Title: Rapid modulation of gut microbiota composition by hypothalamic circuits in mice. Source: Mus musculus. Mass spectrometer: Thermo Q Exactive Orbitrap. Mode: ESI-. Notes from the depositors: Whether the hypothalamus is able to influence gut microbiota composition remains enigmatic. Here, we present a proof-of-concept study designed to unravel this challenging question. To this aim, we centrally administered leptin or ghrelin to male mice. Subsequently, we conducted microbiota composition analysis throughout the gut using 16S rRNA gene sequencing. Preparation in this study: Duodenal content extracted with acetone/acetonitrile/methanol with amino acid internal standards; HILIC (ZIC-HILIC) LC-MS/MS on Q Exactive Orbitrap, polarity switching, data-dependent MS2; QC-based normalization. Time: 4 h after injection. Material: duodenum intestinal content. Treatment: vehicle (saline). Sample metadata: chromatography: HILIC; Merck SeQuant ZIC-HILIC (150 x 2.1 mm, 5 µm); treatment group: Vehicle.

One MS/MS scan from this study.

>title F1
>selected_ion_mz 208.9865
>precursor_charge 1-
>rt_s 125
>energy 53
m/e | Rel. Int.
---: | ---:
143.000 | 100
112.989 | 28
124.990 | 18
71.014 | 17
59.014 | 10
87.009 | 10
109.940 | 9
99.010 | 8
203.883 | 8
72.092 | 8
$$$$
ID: Ion formula probably C6H6ClO6-. This ion alone may not settle the call.
